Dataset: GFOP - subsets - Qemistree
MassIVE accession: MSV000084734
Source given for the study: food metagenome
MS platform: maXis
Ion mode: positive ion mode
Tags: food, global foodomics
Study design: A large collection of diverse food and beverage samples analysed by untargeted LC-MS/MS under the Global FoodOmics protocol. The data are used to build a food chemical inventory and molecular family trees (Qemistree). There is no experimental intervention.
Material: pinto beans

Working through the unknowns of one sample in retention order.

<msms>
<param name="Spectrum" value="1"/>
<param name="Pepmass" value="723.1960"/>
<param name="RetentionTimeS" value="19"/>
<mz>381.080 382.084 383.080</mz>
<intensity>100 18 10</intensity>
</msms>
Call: Ranked ion formulas (unconfirmed): C33H39O16S+ 0.11.

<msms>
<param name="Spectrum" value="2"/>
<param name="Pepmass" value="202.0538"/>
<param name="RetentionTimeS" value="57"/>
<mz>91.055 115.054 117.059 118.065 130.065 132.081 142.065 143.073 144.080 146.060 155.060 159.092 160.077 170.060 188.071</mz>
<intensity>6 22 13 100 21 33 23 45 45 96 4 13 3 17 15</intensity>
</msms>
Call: Fragments with one fitting formula: 142.065 C10H8N+, 91.055 C7H7+.

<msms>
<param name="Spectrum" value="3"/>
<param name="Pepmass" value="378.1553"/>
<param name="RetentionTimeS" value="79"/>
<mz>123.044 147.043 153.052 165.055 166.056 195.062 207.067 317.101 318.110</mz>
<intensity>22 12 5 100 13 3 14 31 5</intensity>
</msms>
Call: Tentative composition C19H24NO7+. (p = 0.74).
Ranked candidates for C19H20O7 [M+NH4]+: Pyranochromene, CC1CC(O)Oc2cc(O)c3c(c21)OC(c1ccc(O)c(O)c1)C(O)C3, p=0.17; none of these, p=0.83
Peak formulas, by exact mass: 317.101 C17H17O6+ loss of C2H7NO; 207.067 C14H9NO+•; 165.055 C9H9O3+; 123.044 C7H7O2+

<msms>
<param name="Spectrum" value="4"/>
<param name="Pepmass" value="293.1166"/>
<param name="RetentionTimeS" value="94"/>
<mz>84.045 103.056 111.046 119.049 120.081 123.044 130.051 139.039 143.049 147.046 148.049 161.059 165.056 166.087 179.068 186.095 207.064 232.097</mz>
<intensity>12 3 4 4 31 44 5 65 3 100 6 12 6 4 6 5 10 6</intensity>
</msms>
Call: Fragments with one fitting formula: 123.044 C7H7O2+, 120.081 C8H10N+, 84.045 C4H6NO+. Often a marker: 120.081 (phenylalanine immonium); isomers are possible.

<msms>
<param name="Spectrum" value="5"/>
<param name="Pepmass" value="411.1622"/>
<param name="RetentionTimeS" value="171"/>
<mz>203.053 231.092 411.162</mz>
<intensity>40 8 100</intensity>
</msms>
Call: Ion C18H28NaO9+, likely [M+Na]+ of C18H28O9; structure open. A better scan would help confirm this. (p = 0.81).
Peak formulas, by exact mass: 411.162 C18H28NaO9+ (precursor); 203.053 C6H12NaO6+

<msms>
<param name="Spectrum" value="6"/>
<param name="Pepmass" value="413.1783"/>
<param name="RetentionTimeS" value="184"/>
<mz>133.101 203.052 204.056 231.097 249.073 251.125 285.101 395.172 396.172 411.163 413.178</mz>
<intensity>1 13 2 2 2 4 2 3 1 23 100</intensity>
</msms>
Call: Ion C18H30NaO9+, likely [M+Na]+ of C18H30O9; structure open.

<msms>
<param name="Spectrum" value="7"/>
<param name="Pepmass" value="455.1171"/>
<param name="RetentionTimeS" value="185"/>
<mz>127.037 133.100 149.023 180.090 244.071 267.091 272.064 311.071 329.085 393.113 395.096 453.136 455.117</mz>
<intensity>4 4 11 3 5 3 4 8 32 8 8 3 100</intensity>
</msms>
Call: [M+Na]+ of C18H24O12; a weak lead is Licoagroside B, Cc1occc(=O)c1OC1OC(COC(=O)CC(C)(O)CC(=O)O)C(O)C(O)C1O or something close to it. Class: Saccharolipids. (p = 0.68).
Ranked candidates for C18H24O12 [M+Na]+: Licoagroside B, Cc1occc(=O)c1OC1OC(COC(=O)CC(C)(O)CC(=O)O)C(O)C(O)C1O, p=0.68; none of these, p=0.32
Peak formulas, by exact mass: 455.117 C18H24NaO12+ (precursor); 395.096 C16H20NaO10+ loss of C2H4O2; 329.085 C12H18NaO9+; 244.071 C12H13NaO4+•; 149.023 C8H5O3+; 133.100 C10H13+; 127.037 C4H8NaO3+

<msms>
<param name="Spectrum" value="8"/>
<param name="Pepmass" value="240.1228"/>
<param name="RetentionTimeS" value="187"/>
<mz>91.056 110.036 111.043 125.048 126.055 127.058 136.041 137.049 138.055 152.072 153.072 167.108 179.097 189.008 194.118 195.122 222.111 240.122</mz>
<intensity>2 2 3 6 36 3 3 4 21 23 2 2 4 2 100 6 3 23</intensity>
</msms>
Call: Tentative composition C12H18NO4+. The call may need more than this one scan. (p = 0.59).
Ranked candidates for C12H17NO4 [M+H]+: Cc1c(O)c(=O)ccn1C(CC(C)C)C(=O)O, p=0.07; Cc1cc(O)cc(=O)n1C(CC(C)C)C(=O)O, p=0.06; none of these, p=0.87
Peak formulas, by exact mass: 240.122 C12H18NO4+ (precursor); 194.118 C11H16NO2+ loss of CH2O2; 152.072 C8H10NO2+ loss of C4H8O2; 138.055 C7H8NO2+; 126.055 C6H8NO2+

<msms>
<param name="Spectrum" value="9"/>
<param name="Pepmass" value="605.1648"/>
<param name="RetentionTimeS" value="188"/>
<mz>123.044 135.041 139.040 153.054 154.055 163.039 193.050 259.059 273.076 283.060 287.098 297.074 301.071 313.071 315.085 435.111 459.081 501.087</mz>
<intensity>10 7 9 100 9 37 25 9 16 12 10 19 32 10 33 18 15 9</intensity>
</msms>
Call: Ion C32H29O12+, likely [M+H]+ of C32H28O12; structure open. Class: Flavonoids. (p = 0.88).
Peak formulas, by exact mass: 313.071 C17H13O6+; 301.071 C16H13O6+; 283.060 C16H11O5+; 273.076 C15H13O5+; 193.050 C10H9O4+; 163.039 C9H7O3+; 153.054 C8H9O3+; 139.040 C7H7O3+; 123.044 C7H7O2+

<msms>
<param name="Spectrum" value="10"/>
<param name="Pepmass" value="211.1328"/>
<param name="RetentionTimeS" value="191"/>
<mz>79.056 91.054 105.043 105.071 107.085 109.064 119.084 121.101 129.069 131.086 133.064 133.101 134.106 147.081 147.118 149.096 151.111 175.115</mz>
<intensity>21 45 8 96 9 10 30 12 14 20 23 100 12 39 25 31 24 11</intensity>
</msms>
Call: Ion C12H19O3+, likely [M+H]+ of C12H18O3; structure open. (p = 0.75).
Ranked candidates for C12H18O3 [M+H]+: Jasmonic acid, CCC=CCC1C(=O)CCC1CC(=O)O, p=0.16; none of these, p=0.84
Peak formulas, by exact mass: 151.111 C10H15O+ loss of C2H4O2; 149.096 C10H13O+ loss of C2H6O2; 147.118 C11H15+ loss of CH2O2 + H2O; 147.081 C10H11O+ loss of C2H8O2; 133.101 C10H13+ loss of C2H6O3; 133.064 C9H9O+ loss of C3H10O2; 131.086 C10H11+ loss of C2H8O3; 129.069 C10H9+ loss of C2H10O3; 121.101 C9H13+ loss of C3H6O3; 109.064 C7H9O+; 107.085 C8H11+; 105.071 C8H9+; 91.054 C7H7+

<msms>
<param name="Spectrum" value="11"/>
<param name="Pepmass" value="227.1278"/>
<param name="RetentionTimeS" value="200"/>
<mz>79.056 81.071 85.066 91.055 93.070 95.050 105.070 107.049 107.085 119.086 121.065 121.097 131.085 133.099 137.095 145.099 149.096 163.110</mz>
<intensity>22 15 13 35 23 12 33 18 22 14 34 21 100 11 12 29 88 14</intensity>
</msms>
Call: [M+H]+ of C12H18O4; best candidate, uncertain: 12-hydroxyjasmonic acid, O=C(O)CC1CCC(=O)C1CC=CCCO. (p = 0.54).
Ranked candidates for C12H18O4 [M+H]+: 12-hydroxyjasmonic acid, O=C(O)CC1CCC(=O)C1CC=CCCO, p=0.54; 4'-hydroxyjasmonic acid, CC(O)C=CCC1C(=O)CCC1CC(=O)O, p=0.07; 8-hydroxyjasmonic acid, CCC=CC(O)C1C(=O)CCC1CC(=O)O, p=0.03; none of these, p=0.36
Peak formulas, by exact mass: 149.096 C10H13O+ loss of C2H6O3; 131.085 C10H11+ loss of C2H8O4; 121.065 C8H9O+; 119.086 C9H11+; 107.085 C8H11+; 107.049 C7H7O+; 105.070 C8H9+; 95.050 C6H7O+; 93.070 C7H9+; 91.055 C7H7+

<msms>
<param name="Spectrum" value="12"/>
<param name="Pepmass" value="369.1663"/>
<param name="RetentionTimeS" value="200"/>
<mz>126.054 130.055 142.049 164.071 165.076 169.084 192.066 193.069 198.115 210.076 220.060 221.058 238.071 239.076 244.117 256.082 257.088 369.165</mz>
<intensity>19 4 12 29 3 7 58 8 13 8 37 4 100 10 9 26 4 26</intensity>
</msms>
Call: Ion C17H25N2O7+, likely [M+H]+ of C17H24N2O7; structure open. Class: Carboxylic acids and derivatives. (p = 0.86).
Peak formulas, by exact mass: 369.165 C17H25N2O7+ (precursor); 256.082 C11H14NO6+; 244.117 C11H18NO5+; 238.071 C11H12NO5+; 220.060 C11H10NO4+; 210.076 C10H12NO4+; 198.115 C13H14N2+•; 192.066 C10H10NO3+; 164.071 C9H10NO2+; 126.054 C6H8NO2+

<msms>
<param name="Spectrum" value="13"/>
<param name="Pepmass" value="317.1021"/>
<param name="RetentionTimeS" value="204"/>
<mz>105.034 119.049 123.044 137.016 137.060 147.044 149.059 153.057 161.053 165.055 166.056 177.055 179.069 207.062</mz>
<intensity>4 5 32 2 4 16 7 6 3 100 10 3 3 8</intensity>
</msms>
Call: Ion C17H17O6+, likely [M+H]+ of C17H16O6; structure open. (p = 0.86).
Peak formulas, by exact mass: 165.055 C9H9O3+; 149.059 C9H9O2+; 147.044 C9H7O2+; 137.060 C8H9O2+; 123.044 C7H7O2+; 119.049 C8H7O+

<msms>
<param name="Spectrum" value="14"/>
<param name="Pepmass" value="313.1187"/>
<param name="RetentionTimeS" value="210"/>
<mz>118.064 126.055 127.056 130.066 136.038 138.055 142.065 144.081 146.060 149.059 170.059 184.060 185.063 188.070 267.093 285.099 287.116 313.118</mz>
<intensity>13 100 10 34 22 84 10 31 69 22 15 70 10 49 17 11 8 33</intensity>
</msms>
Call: [M+H]+ of C17H16N2O4; best candidate, uncertain: Calipyridone C, Cc1cc(O)cc(=O)n1C(Cc1c[nH]c2ccccc12)C(=O)O. (p = 0.51).
Ranked candidates for C17H16N2O4 [M+H]+: Calipyridone C, Cc1cc(O)cc(=O)n1C(Cc1c[nH]c2ccccc12)C(=O)O, p=0.51; none of these, p=0.49
Peak formulas, by exact mass: 313.118 C17H17N2O4+ (precursor); 285.099 C16H15NO4+•; 188.070 C11H10NO2+; 184.060 C8H10NO4+; 170.059 C11H8NO+; 149.059 C9H9O2+; 146.060 C9H8NO+; 144.081 C10H10N+; 142.065 C10H8N+; 138.055 C7H8NO2+; 130.066 C9H8N+; 126.055 C6H8NO2+

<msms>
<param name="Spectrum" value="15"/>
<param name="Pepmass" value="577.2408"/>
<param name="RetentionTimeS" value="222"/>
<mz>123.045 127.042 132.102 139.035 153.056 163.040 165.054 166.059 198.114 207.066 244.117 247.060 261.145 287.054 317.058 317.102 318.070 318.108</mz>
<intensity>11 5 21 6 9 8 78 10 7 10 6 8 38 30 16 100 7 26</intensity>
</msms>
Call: Fragments with one fitting formula: 132.102 C6H14NO2+, 123.045 C7H7O2+.
